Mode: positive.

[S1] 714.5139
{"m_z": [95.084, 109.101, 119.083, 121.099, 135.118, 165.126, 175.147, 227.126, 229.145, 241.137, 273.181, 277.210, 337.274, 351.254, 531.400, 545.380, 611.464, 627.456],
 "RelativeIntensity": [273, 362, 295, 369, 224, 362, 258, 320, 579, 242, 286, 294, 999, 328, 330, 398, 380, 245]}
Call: Fragments with one fitting formula: 109.101 C8H13+. Elutes at 639 s.

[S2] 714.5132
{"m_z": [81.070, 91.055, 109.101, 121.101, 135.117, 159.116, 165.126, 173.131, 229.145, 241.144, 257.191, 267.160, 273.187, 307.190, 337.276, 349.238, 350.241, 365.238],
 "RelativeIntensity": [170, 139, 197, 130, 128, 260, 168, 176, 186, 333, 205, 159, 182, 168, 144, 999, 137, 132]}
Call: Fragments with one fitting formula: 159.116 C12H15+, 135.117 C10H15+, 109.101 C8H13+, 91.055 C7H7+, 81.070 C6H9+. Elutes at 681 s.

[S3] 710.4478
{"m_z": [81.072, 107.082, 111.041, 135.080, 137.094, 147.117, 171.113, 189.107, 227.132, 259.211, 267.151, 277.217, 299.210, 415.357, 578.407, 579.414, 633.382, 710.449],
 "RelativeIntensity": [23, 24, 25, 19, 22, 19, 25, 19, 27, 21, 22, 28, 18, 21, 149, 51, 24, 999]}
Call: Fragments with one fitting formula: 147.117 C11H15+. Elutes at 672 s.

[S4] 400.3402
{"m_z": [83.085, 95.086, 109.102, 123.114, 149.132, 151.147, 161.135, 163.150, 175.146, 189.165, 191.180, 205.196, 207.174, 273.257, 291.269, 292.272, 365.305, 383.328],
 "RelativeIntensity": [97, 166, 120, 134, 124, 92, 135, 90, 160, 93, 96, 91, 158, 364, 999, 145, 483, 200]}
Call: Fragments with one fitting formula: 151.147 C11H19+, 149.132 C11H17+, 109.102 C8H13+, 95.086 C7H11+, 83.085 C6H11+. Elutes at 674 s.

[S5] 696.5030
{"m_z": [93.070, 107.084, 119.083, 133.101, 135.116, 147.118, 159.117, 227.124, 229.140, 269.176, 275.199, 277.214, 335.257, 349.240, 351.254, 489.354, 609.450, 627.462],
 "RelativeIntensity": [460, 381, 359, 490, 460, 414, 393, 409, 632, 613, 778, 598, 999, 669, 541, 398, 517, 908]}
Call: Ion formula probably C39H70NO9+. Elutes at 681 s.
Assigned peaks: 93.070 C7H9+; 135.116 C10H15+; 159.117 C12H15+; 269.176 C18H23NO+•; 275.199 C18H27O2+; 277.214 C18H29O2+; 335.257 C21H35O3+; 349.240 C24H31NO+•; 351.254 C24H33NO+•

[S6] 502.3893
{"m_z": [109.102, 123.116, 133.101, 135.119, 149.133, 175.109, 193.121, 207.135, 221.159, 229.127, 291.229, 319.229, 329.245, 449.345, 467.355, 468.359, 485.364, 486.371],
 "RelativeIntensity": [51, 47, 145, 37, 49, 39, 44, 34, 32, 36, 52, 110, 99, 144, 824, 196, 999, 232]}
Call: Fragments with one fitting formula: 109.102 C8H13+. Elutes at 685 s.

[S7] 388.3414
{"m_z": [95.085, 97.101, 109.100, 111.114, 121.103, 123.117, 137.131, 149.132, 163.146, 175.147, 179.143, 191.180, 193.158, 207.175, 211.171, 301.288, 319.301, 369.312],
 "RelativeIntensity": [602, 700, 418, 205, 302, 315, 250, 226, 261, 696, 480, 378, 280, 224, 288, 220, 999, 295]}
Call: Fragments with one fitting formula: 149.132 C11H17+, 123.117 C9H15+, 109.100 C8H13+, 97.101 C7H13+, 95.085 C7H11+. Elutes at 646 s.

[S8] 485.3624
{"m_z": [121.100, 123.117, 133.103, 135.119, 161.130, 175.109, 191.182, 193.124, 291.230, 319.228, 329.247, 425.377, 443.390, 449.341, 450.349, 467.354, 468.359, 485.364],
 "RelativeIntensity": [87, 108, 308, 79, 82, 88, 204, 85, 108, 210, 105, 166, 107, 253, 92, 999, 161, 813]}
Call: Mass differences fit 2 H2O to 449.341. Elutes at 685 s.

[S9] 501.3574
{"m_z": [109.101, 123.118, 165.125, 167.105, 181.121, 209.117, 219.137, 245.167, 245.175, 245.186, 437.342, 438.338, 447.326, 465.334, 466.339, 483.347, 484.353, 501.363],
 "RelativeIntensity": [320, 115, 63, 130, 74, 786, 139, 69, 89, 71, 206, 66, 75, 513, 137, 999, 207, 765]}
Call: Mass differences fit 2 H2O to 465.334. Fragments with one fitting formula: 109.101 C8H13+. Elutes at 652 s.

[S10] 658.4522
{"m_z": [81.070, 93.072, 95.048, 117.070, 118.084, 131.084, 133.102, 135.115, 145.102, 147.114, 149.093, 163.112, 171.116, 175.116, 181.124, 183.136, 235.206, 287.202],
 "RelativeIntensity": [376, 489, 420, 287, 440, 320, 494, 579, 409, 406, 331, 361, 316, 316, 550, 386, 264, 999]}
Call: Fragments with one fitting formula: 171.116 C13H15+, 117.070 C9H9+, 81.070 C6H9+. Elutes at 664 s.

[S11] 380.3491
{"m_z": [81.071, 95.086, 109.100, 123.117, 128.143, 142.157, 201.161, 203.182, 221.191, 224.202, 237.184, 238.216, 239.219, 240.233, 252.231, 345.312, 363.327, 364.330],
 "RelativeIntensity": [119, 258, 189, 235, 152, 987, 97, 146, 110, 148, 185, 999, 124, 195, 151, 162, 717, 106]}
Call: Fragments with one fitting formula: 128.143 C8H18N+, 123.117 C9H15+. Elutes at 669 s.

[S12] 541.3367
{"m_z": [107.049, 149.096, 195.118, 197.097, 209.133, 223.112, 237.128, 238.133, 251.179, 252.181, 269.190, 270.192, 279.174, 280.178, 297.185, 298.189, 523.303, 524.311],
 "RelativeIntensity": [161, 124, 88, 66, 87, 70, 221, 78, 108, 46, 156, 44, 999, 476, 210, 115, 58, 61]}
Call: C32H46NO6+; most likely C32H42O6 as [M+NH4]+. No structure assigned. Class: Prenol lipids. What was isolated is the M+1 isotope of that ion. Elutes at 655 s.

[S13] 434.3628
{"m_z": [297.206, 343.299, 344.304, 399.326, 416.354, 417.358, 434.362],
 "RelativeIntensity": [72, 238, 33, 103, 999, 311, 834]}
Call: Ion formula C27H48NO3+; adduct and structure open. This scan alone may not settle the call. Elutes at 648 s.

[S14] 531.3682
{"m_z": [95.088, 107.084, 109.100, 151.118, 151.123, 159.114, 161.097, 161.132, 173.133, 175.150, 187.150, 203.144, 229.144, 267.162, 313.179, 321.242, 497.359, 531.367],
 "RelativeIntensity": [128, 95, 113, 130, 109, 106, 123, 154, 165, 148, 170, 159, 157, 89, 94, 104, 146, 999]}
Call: Ion formula probably C32H51O6+. Elutes at 648 s.

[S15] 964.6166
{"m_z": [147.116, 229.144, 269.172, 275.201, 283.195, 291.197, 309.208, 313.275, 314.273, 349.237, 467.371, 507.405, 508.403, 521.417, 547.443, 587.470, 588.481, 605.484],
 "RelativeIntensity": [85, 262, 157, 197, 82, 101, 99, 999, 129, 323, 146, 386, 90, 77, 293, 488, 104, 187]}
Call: Fragments with one fitting formula: 147.116 C11H15+. Elutes at 672 s.

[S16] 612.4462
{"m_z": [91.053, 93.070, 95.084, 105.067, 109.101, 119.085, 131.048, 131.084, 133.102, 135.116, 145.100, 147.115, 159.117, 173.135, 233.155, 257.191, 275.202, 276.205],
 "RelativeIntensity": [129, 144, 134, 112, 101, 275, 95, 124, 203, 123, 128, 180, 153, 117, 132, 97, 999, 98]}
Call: Ion formula probably C34H62NO8+. Elutes at 651 s.

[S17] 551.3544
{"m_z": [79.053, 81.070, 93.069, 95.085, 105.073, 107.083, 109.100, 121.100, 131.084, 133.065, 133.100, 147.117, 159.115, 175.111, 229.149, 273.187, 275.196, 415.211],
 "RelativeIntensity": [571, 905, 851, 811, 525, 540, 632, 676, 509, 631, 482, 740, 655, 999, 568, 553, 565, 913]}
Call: Fragments with one fitting formula: 147.117 C11H15+, 95.085 C7H11+, 93.069 C7H9+, 81.070 C6H9+, 79.053 C6H7+. Elutes at 673 s.

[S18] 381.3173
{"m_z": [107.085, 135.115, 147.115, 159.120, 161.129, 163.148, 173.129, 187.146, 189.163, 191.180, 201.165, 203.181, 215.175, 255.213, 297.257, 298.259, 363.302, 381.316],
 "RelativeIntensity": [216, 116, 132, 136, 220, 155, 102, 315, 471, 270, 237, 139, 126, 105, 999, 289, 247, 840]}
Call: Fragments with one fitting formula: 163.148 C12H19+, 107.085 C8H11+. Elutes at 650 s.

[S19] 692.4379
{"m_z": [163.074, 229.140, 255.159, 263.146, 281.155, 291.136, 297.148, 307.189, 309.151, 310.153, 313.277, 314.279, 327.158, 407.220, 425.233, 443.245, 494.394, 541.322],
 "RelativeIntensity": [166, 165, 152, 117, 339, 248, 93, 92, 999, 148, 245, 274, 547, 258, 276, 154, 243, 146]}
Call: Ion formula C38H62NO10+; adduct and structure open. Class: Prenol lipids. This scan alone may not settle the call. Elutes at 667 s.
Assigned peaks: 163.074 C10H11O2+; 255.159 C14H23O4+; 297.148 C19H21O3+; 307.189 C18H27O4+; 309.151 C23H19N+•; 327.158 C20H23O4+; 494.394 C30H54O5+•; 541.322 C28H47NO9+•

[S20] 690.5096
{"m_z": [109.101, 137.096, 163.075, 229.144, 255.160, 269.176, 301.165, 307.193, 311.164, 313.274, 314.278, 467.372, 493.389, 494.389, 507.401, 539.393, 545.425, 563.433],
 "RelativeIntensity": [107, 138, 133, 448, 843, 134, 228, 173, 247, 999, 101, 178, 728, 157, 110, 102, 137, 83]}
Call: Fragments with one fitting formula: 137.096 C9H13O+, 109.101 C8H13+. Elutes at 668 s.

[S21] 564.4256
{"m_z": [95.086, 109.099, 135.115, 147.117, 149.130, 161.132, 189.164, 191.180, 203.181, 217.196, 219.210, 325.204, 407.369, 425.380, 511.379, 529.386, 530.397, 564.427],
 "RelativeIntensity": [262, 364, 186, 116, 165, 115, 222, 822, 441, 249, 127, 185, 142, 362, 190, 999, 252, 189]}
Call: Ion formula C33H58NO6+; adduct and structure open. This scan alone may not settle the call. Elutes at 652 s.

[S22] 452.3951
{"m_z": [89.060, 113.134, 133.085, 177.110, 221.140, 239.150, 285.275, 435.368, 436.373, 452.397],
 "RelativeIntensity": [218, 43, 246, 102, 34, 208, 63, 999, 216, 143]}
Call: Tentatively CCCCCCCCCCCCCCOCCOCCOCCOCCOCCO or a related isomer (C24H50O6, [M+NH4]+). Class: Organooxygen compounds. Elutes at 649 s.
Chance of each structure for C24H50O6 [M+NH4]+: CCCCCCCCCCCCCCOCCOCCOCCOCCOCCO 65%; something else 35%
Assigned peaks: 435.368 C24H51O6+ (loss of NH3); 452.397 precursor

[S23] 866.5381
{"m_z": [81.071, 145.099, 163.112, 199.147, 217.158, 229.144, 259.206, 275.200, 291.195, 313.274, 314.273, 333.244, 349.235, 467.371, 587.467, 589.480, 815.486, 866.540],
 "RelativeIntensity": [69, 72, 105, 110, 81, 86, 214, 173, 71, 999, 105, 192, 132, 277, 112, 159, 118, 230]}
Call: Fragments with one fitting formula: 163.112 C11H15O+. Elutes at 666 s.

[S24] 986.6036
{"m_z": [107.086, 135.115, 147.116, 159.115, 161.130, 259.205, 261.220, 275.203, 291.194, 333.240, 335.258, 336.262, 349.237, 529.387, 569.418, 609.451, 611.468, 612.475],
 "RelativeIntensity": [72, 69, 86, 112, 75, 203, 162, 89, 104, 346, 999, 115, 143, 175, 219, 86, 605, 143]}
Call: Fragments with one fitting formula: 147.116 C11H15+, 107.086 C8H11+. Elutes at 640 s.

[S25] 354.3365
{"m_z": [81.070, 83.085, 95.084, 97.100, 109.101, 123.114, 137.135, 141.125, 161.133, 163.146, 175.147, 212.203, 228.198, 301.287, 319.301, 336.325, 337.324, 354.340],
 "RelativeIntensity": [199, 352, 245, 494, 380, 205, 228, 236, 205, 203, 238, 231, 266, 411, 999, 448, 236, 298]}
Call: Ion formula C22H44NO2+; adduct and structure open. Elutes at 654 s.

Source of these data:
Organism or sample type: Euphorbia segetalis
Mass spectrometer: Maxis II q-TOF
Preparation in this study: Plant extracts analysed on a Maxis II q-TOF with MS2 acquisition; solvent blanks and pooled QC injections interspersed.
Title: Various plant parts
